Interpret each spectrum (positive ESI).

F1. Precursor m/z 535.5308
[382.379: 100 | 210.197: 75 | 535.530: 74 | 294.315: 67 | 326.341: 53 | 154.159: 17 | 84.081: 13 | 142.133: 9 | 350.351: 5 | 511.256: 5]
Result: Small ions: 154.159 C10H20N+, 142.133 C7H16N3+, 84.081 C5H10N+. Formula candidates: C33H67N4O+ 0.19. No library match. RT = 5.5 min

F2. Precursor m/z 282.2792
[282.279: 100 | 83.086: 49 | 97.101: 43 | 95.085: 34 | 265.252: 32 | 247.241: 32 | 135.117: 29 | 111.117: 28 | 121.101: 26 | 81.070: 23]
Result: Tentatively the lipid FA 18:1 amide (C18H35NO, [M+H]+). (p = 0.52). RT = 6.9 min.
Annotated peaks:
81.070 C6H9+
83.086 C6H11+
95.085 C7H11+
97.101 C7H13+
111.117 C8H15+
121.101 C9H13+
135.117 C10H15+
247.241 C18H31+
265.252 C18H33O+
282.279 C18H36NO+ (precursor)

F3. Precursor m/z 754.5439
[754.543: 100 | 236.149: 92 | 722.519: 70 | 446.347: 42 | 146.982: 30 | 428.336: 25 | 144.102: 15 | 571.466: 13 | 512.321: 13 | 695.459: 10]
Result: Losses from the precursor: CH4O to 722.519. Formula: undetermined. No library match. RT = 7.6 min

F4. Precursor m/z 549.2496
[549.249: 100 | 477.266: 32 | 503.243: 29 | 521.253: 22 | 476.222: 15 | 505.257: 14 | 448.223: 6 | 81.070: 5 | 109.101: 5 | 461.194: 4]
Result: Best ion formula, uncertain: C33H33N4O4+. (p = 0.58). RT = 7.8 min.
Candidates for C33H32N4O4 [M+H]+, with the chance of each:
C=Cc1c(C)c2cc3nc4c5c6[nH]c(cc7nc(cc1[nH]2)C(C)=C7CC)c(C)c6C(=O)OC5(O)C(=O)CCC4C3C 9%
C=CC1=C(C)c2cc3[nH]c(c4c5[nH]c(cc6nc(cc1n2)C(C)=C6CC)c(C)c5C(=O)OC4=O)C(CCC=O)C3C (in silico) 5%
something else 86%
Annotated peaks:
81.070 C6H9+
109.101 C8H13+
476.222 C32H30NO3+
477.266 C31H33N4O+
503.243 C32H31N4O2+
505.257 C32H33N4O2+
521.253 C32H33N4O3+
549.249 C33H33N4O4+ (precursor)

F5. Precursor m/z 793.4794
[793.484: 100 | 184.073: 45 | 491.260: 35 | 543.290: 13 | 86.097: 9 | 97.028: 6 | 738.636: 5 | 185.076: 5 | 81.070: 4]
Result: Small ions: 97.028 C5H5O2+, 86.097 C5H12N+, 81.070 C6H9+. Formula: undetermined. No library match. RT = 9.0 min

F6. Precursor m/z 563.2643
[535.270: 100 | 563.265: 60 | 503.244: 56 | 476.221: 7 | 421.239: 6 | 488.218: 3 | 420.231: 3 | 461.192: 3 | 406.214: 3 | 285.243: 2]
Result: Best ion formula, uncertain: C34H35N4O4+. Likely class: Tetrapyrroles and derivatives. (p = 0.82). RT = 9.0 min.
Candidates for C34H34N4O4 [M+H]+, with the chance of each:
C=CC1=C(C)c2cc3[nH]c(cc4nc(cc5[nH]c(cc1n2)c(C)c5CCC(=O)O)C(CCOC=O)=C4C)c(C)c3C=C 20%
something else 80%
Annotated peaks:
421.239 C28H29N4+
476.221 C32H30NO3+
503.244 C32H31N4O2+
535.270 C33H35N4O3+
563.265 C34H35N4O4+ (precursor)

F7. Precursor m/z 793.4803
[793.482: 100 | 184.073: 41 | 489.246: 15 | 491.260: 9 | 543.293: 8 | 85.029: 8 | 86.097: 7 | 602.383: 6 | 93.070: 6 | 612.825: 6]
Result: Small ions: 93.070 C7H9+, 86.097 C5H12N+, 85.029 C4H5O2+. Formula: undetermined. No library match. RT = 9.0 min

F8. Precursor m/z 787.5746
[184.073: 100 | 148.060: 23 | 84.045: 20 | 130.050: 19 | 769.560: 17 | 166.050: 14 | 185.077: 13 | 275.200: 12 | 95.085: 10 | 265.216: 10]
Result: Small ions: 130.050 C5H8NO3+, 95.085 C7H11+, 84.045 C4H6NO+. Commonly read as 84.045 (glutamate or glutamine fragment), though other structures fit. Formula: undetermined. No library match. RT = 9.1 min

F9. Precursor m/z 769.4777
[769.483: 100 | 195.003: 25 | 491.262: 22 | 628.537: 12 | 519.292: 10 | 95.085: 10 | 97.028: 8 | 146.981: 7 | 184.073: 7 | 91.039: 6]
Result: Small ions: 97.028 C5H5O2+, 95.085 C7H11+, 91.039 C3H7O3+. Formula: undetermined. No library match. RT = 9.2 min

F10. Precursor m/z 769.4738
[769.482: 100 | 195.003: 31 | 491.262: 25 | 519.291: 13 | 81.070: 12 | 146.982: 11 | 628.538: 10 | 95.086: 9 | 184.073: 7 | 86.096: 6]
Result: Small ions: 95.086 C7H11+, 86.096 C5H12N+, 81.070 C6H9+. Formula: undetermined. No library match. RT = 9.2 min

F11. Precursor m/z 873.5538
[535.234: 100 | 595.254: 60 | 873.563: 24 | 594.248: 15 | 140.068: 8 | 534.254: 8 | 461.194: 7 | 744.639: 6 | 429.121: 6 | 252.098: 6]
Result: C54H73N4O6+; most likely C54H72N4O6 as [M+H]+. No structure assigned. Likely class: Tetrapyrroles and derivatives. (p = 0.80). RT = 9.3 min.
Candidates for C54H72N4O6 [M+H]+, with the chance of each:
CCC1=C(C)c2cc3[nH]c(cc4nc(c5c6[nH]c(cc1n2)c(C)c6C(=O)C5C(=O)OC)C(CCC(=O)OCC=C(C)CCCC(C)CCCC(C)CCCC(C)C)C4C)c(C)c3C=O 30%
C=CC1=C(C)C2=NC1=CC1=NC(=CC3=C(C)C4=C(O)C(O)(C(=O)OC)C(=C5NC(=C2)CC5CCC(=O)OCC=C(C)CCCC(C)CCCC(C)CCCC(C)C)C4=N3)C(CC)=C1C 5%
something else 65%
Annotated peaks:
252.098 C11H14N3O4+
429.121 C28H17N2O3+
535.234 C32H31N4O4+
594.248 C34H34N4O6+•
595.254 C34H35N4O6+

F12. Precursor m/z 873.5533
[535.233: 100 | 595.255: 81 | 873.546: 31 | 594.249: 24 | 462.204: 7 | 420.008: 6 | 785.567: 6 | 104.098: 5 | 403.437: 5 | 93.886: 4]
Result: C54H73N4O6+; most likely C54H72N4O6 as [M+H]+. No structure assigned. Likely class: Tetrapyrroles and derivatives. (p = 0.82). RT = 9.4 min.
Candidates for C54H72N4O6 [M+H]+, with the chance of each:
CCC1=C(C)c2cc3[nH]c(cc4nc(c5c6[nH]c(cc1n2)c(C)c6C(=O)C5C(=O)OC)C(CCC(=O)OCC=C(C)CCCC(C)CCCC(C)CCCC(C)C)C4C)c(C)c3C=O 30%
C=CC1=C(C)C2=NC1=CC1=NC(=CC3=C(C)C4=C(O)C(O)(C(=O)OC)C(=C5NC(=C2)CC5CCC(=O)OCC=C(C)CCCC(C)CCCC(C)CCCC(C)C)C4=N3)C(CC)=C1C 5%
something else 65%
Annotated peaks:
535.233 C32H31N4O4+
594.249 C34H34N4O6+•
595.255 C34H35N4O6+
873.546 C54H73N4O6+ (precursor)

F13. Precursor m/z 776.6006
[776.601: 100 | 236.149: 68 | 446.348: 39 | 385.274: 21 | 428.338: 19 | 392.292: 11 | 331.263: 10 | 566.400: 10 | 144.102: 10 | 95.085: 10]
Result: Small ions: 144.102 C7H14NO2+, 95.085 C7H11+. Formula: undetermined. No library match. RT = 9.4 min

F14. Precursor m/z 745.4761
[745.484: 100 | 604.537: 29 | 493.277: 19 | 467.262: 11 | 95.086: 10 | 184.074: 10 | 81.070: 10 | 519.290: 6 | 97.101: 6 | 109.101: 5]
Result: Small ions: 109.101 C8H13+, 97.101 C7H13+, 95.086 C7H11+, 81.070 C6H9+. Formula: undetermined. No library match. RT = 9.4 min

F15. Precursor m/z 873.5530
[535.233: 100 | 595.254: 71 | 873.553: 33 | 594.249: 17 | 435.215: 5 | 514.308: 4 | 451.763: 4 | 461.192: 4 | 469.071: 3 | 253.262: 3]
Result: C54H73N4O6+; most likely C54H72N4O6 as [M+H]+. No structure assigned. Likely class: Tetrapyrroles and derivatives. (p = 0.83). RT = 9.5 min.
Candidates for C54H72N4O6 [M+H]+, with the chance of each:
CCC1=C(C)c2cc3[nH]c(cc4nc(c5c6[nH]c(cc1n2)c(C)c6C(=O)C5C(=O)OC)C(CCC(=O)OCC=C(C)CCCC(C)CCCC(C)CCCC(C)C)C4C)c(C)c3C=O 30%
C=CC1=C(C)C2=NC1=CC1=NC(=CC3=C(C)C4=C(O)C(O)(C(=O)OC)C(=C5NC(=C2)CC5CCC(=O)OCC=C(C)CCCC(C)CCCC(C)CCCC(C)C)C4=N3)C(CC)=C1C 5%
something else 65%
Annotated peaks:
535.233 C32H31N4O4+
594.249 C34H34N4O6+•
595.254 C34H35N4O6+
873.553 C54H73N4O6+ (precursor)

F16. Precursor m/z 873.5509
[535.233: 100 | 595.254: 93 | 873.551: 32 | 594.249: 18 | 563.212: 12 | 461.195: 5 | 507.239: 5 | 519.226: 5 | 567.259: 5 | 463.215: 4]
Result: C54H73N4O6+; most likely C54H72N4O6 as [M+H]+. No structure assigned. Likely class: Tetrapyrroles and derivatives. (p = 0.82). RT = 9.5 min.
Candidates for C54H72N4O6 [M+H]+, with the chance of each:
CCC1=C(C)c2cc3[nH]c(cc4nc(c5c6[nH]c(cc1n2)c(C)c6C(=O)C5C(=O)OC)C(CCC(=O)OCC=C(C)CCCC(C)CCCC(C)CCCC(C)C)C4C)c(C)c3C=O 30%
C=CC1=C(C)C2=NC1=CC1=NC(=CC3=C(C)C4=C(O)C(O)(C(=O)OC)C(=C5NC(=C2)CC5CCC(=O)OCC=C(C)CCCC(C)CCCC(C)CCCC(C)C)C4=N3)C(CC)=C1C 5%
something else 65%
Annotated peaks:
507.239 C31H31N4O3+
519.226 C33H31N2O4+
535.233 C32H31N4O4+
567.259 C33H35N4O5+
594.249 C34H34N4O6+•
595.254 C34H35N4O6+
873.551 C54H73N4O6+ (precursor)

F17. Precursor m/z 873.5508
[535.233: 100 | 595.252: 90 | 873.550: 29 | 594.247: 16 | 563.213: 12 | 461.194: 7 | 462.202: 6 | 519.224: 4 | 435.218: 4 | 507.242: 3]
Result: C54H73N4O6+; most likely C54H72N4O6 as [M+H]+. No structure assigned. Likely class: Tetrapyrroles and derivatives. (p = 0.83). RT = 9.6 min.
Candidates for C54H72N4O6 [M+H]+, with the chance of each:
CCC1=C(C)c2cc3[nH]c(cc4nc(c5c6[nH]c(cc1n2)c(C)c6C(=O)C5C(=O)OC)C(CCC(=O)OCC=C(C)CCCC(C)CCCC(C)CCCC(C)C)C4C)c(C)c3C=O 30%
C=CC1=C(C)C2=NC1=CC1=NC(=CC3=C(C)C4=C(O)C(O)(C(=O)OC)C(=C5NC(=C2)CC5CCC(=O)OCC=C(C)CCCC(C)CCCC(C)CCCC(C)C)C4=N3)C(CC)=C1C 5%
something else 65%
Annotated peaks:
462.202 C26H28N3O5+
519.224 C28H31N4O6+
535.233 C32H31N4O4+
594.247 C34H34N4O6+•
595.252 C34H35N4O6+
873.550 C54H73N4O6+ (precursor)

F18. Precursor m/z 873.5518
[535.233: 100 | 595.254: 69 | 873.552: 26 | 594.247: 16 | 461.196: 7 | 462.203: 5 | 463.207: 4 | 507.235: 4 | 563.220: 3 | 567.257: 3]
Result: C54H73N4O6+; most likely C54H72N4O6 as [M+H]+. No structure assigned. Likely class: Tetrapyrroles and derivatives. (p = 0.83). RT = 9.7 min.
Candidates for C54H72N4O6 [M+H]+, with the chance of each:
CCC1=C(C)c2cc3[nH]c(cc4nc(c5c6[nH]c(cc1n2)c(C)c6C(=O)C5C(=O)OC)C(CCC(=O)OCC=C(C)CCCC(C)CCCC(C)CCCC(C)C)C4C)c(C)c3C=O 30%
C=CC1=C(C)C2=NC1=CC1=NC(=CC3=C(C)C4=C(O)C(O)(C(=O)OC)C(=C5NC(=C2)CC5CCC(=O)OCC=C(C)CCCC(C)CCCC(C)CCCC(C)C)C4=N3)C(CC)=C1C 5%
something else 65%
Annotated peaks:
463.207 C35H27O+
535.233 C32H31N4O4+
594.247 C34H34N4O6+•
595.254 C34H35N4O6+
873.552 C54H73N4O6+ (precursor)

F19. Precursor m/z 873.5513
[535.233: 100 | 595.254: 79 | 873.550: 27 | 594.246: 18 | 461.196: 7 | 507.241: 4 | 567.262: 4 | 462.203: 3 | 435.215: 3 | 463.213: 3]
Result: C54H73N4O6+; most likely C54H72N4O6 as [M+H]+. No structure assigned. Likely class: Tetrapyrroles and derivatives. (p = 0.83). RT = 9.8 min.
Candidates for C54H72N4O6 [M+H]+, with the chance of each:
CCC1=C(C)c2cc3[nH]c(cc4nc(c5c6[nH]c(cc1n2)c(C)c6C(=O)C5C(=O)OC)C(CCC(=O)OCC=C(C)CCCC(C)CCCC(C)CCCC(C)C)C4C)c(C)c3C=O 30%
C=CC1=C(C)C2=NC1=CC1=NC(=CC3=C(C)C4=C(O)C(O)(C(=O)OC)C(=C5NC(=C2)CC5CCC(=O)OCC=C(C)CCCC(C)CCCC(C)CCCC(C)C)C4=N3)C(CC)=C1C 5%
something else 65%
Annotated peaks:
535.233 C32H31N4O4+
594.246 C34H34N4O6+•
595.254 C34H35N4O6+
873.550 C54H73N4O6+ (precursor)

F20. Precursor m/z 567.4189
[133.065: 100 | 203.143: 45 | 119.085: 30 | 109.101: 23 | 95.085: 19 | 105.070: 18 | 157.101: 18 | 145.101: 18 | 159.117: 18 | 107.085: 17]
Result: Tentatively 4'-hydroxyechinenone, CC(C=CC=C(C)C=CC1=C(C)C(=O)CCC1(C)C)=CC=CC=C(C)C=CC=C(C)C=CC1=C(C)C(O)CCC1(C)C or a related isomer (C40H54O2, [M+H]+). Likely class: Prenol lipids. (p = 0.51). RT = 9.8 min.
Candidates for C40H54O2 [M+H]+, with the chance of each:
3'-Hydroxyechinenone, CC(C=CC=C(C)C=CC1=C(C)CC(O)CC1(C)C)=CC=CC=C(C)C=CC=C(C)C=CC1=C(C)C(=O)CCC1(C)C 17%
4'-hydroxyechinenone, CC(C=CC=C(C)C=CC1=C(C)C(=O)CCC1(C)C)=CC=CC=C(C)C=CC=C(C)C=CC1=C(C)C(O)CCC1(C)C 10%
CC(C=CC=C(C)C=CC1=C(C)C(=O)CCC1(C)C)=CC=CC=C(C)C=CC=C(C)C=CC1=C(C)CCC(O)C1(C)C 4%
something else 69%
Annotated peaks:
95.085 C7H11+
105.070 C8H9+
107.085 C8H11+
109.101 C8H13+
119.085 C9H11+
133.065 C9H9O+
145.101 C11H13+
157.101 C12H13+
159.117 C12H15+
203.143 C14H19O+

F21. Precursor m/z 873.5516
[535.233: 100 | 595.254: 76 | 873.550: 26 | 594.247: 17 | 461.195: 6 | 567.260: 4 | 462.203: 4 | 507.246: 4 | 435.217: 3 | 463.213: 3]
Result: C54H73N4O6+; most likely C54H72N4O6 as [M+H]+. No structure assigned. Likely class: Tetrapyrroles and derivatives. (p = 0.83). RT = 9.9 min.
Candidates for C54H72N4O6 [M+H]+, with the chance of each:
CCC1=C(C)c2cc3[nH]c(cc4nc(c5c6[nH]c(cc1n2)c(C)c6C(=O)C5C(=O)OC)C(CCC(=O)OCC=C(C)CCCC(C)CCCC(C)CCCC(C)C)C4C)c(C)c3C=O 30%
C=CC1=C(C)C2=NC1=CC1=NC(=CC3=C(C)C4=C(O)C(O)(C(=O)OC)C(=C5NC(=C2)CC5CCC(=O)OCC=C(C)CCCC(C)CCCC(C)CCCC(C)C)C4=N3)C(CC)=C1C 5%
something else 65%
Annotated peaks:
462.203 C26H28N3O5+
535.233 C32H31N4O4+
567.260 C33H35N4O5+
594.247 C34H34N4O6+•
595.254 C34H35N4O6+
873.550 C54H73N4O6+ (precursor)

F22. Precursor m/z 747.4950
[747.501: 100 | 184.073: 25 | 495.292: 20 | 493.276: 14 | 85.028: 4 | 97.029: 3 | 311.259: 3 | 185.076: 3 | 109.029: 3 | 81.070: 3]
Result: Small ions: 109.029 C6H5O2+, 97.029 C5H5O2+, 85.028 C4H5O2+, 81.070 C6H9+. Formula: undetermined. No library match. RT = 10.0 min

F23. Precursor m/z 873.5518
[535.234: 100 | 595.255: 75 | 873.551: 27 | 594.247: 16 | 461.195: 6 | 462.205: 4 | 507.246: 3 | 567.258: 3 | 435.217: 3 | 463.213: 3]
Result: C54H73N4O6+; most likely C54H72N4O6 as [M+H]+. No structure assigned. Likely class: Tetrapyrroles and derivatives. (p = 0.83). RT = 10.0 min.
Candidates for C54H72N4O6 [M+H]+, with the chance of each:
CCC1=C(C)c2cc3[nH]c(cc4nc(c5c6[nH]c(cc1n2)c(C)c6C(=O)C5C(=O)OC)C(CCC(=O)OCC=C(C)CCCC(C)CCCC(C)CCCC(C)C)C4C)c(C)c3C=O 30%
C=CC1=C(C)C2=NC1=CC1=NC(=CC3=C(C)C4=C(O)C(O)(C(=O)OC)C(=C5NC(=C2)CC5CCC(=O)OCC=C(C)CCCC(C)CCCC(C)CCCC(C)C)C4=N3)C(CC)=C1C 5%
something else 65%
Annotated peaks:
462.205 C31H28NO3+
535.234 C32H31N4O4+
594.247 C34H34N4O6+•
595.255 C34H35N4O6+
873.551 C54H73N4O6+ (precursor)

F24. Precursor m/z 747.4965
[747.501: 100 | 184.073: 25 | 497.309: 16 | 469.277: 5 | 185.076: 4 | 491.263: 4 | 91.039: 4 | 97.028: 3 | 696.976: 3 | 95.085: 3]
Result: Small ions: 95.085 C7H11+, 91.039 C3H7O3+. Formula: undetermined. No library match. RT = 10.1 min

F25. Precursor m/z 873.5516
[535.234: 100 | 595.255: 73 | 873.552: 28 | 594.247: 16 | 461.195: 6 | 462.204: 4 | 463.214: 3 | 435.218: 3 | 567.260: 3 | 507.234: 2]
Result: C54H73N4O6+; most likely C54H72N4O6 as [M+H]+. No structure assigned. Likely class: Tetrapyrroles and derivatives. (p = 0.83). RT = 10.1 min.
Candidates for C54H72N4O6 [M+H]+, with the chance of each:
CCC1=C(C)c2cc3[nH]c(cc4nc(c5c6[nH]c(cc1n2)c(C)c6C(=O)C5C(=O)OC)C(CCC(=O)OCC=C(C)CCCC(C)CCCC(C)CCCC(C)C)C4C)c(C)c3C=O 30%
C=CC1=C(C)C2=NC1=CC1=NC(=CC3=C(C)C4=C(O)C(O)(C(=O)OC)C(=C5NC(=C2)CC5CCC(=O)OCC=C(C)CCCC(C)CCCC(C)CCCC(C)C)C4=N3)C(CC)=C1C 5%
something else 65%
Annotated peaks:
535.234 C32H31N4O4+
594.247 C34H34N4O6+•
595.255 C34H35N4O6+
873.552 C54H73N4O6+ (precursor)

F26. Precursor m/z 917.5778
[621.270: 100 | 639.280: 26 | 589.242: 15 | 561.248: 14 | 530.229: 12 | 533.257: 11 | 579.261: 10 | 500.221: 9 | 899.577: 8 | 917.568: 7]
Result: Best ion formula, uncertain: C56H77N4O7+. (p = 0.53). RT = 10.1 min.
Annotated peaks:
500.221 C34H30NO3+
530.229 C30H32N3O6+
533.257 C35H35NO4+•
561.248 C34H33N4O4+
579.261 C34H35N4O5+
589.242 C35H33N4O5+
621.270 C36H37N4O6+
639.280 C36H39N4O7+
917.568 C56H77N4O7+ (precursor)

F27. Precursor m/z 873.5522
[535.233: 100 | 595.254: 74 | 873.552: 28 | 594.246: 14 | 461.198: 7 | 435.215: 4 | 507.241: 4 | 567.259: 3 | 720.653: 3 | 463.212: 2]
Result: C54H73N4O6+; most likely C54H72N4O6 as [M+H]+. No structure assigned. Likely class: Tetrapyrroles and derivatives. (p = 0.83). RT = 10.2 min.
Candidates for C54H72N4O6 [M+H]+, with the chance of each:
CCC1=C(C)c2cc3[nH]c(cc4nc(c5c6[nH]c(cc1n2)c(C)c6C(=O)C5C(=O)OC)C(CCC(=O)OCC=C(C)CCCC(C)CCCC(C)CCCC(C)C)C4C)c(C)c3C=O 30%
C=CC1=C(C)C2=NC1=CC1=NC(=CC3=C(C)C4=C(O)C(O)(C(=O)OC)C(=C5NC(=C2)CC5CCC(=O)OCC=C(C)CCCC(C)CCCC(C)CCCC(C)C)C4=N3)C(CC)=C1C 5%
something else 65%
Annotated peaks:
535.233 C32H31N4O4+
594.246 C34H34N4O6+•
595.254 C34H35N4O6+
873.552 C54H73N4O6+ (precursor)

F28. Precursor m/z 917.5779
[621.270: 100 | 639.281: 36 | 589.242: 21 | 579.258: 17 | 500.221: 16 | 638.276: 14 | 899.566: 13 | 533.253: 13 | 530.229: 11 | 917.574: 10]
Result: Best ion formula, uncertain: C56H77N4O7+. (p = 0.53). RT = 10.2 min.
Annotated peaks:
500.221 C34H30NO3+
530.229 C30H32N3O6+
579.258 C34H35N4O5+
589.242 C35H33N4O5+
621.270 C36H37N4O6+
639.281 C36H39N4O7+
899.566 C56H75N4O6+
917.574 C56H77N4O7+ (precursor)

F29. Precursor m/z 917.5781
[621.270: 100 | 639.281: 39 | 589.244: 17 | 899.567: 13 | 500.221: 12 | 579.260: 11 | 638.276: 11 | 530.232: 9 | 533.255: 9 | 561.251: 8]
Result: Best ion formula, uncertain: C56H77N4O7+. (p = 0.53). RT = 10.3 min.
Annotated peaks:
500.221 C34H30NO3+
530.232 C35H32NO4+
579.260 C34H35N4O5+
589.244 C35H33N4O5+
621.270 C36H37N4O6+
638.276 C36H38N4O7+•
639.281 C36H39N4O7+
899.567 C56H75N4O6+

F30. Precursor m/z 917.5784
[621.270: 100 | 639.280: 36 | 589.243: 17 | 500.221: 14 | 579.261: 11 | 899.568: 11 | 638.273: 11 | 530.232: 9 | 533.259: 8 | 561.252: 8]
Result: Best ion formula, uncertain: C56H77N4O7+. (p = 0.53). RT = 10.4 min.
Annotated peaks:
500.221 C34H30NO3+
530.232 C35H32NO4+
579.261 C34H35N4O5+
589.243 C35H33N4O5+
621.270 C36H37N4O6+
638.273 C36H38N4O7+•
639.280 C36H39N4O7+
899.568 C56H75N4O6+

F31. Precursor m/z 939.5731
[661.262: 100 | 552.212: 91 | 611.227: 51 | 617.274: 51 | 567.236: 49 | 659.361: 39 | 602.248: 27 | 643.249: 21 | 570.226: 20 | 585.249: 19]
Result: Formula: undetermined. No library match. RT = 10.4 min

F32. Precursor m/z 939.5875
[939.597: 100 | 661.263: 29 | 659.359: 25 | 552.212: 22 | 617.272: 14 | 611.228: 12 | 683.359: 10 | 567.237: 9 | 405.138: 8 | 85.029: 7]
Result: Small ions: 85.029 C4H5O2+. Formula: undetermined. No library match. RT = 10.4 min

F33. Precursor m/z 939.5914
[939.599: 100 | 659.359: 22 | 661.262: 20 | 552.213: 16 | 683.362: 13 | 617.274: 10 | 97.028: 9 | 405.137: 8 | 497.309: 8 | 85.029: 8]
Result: Small ions: 97.028 C5H5O2+, 85.029 C4H5O2+. Formula: undetermined. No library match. RT = 10.4 min

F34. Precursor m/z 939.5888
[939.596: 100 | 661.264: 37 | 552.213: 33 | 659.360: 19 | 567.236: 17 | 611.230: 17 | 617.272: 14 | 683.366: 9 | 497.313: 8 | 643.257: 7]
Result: Formula: undetermined. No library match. RT = 10.5 min

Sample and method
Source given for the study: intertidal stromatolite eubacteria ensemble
Acquired on: Q Exactive
Preparation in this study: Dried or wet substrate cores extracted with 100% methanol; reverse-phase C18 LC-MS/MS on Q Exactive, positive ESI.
Extract: methanol (100%)
Setting: Middle of pool
Material: stromatolite substrate core
Time: day 1
Core depth: top
Method: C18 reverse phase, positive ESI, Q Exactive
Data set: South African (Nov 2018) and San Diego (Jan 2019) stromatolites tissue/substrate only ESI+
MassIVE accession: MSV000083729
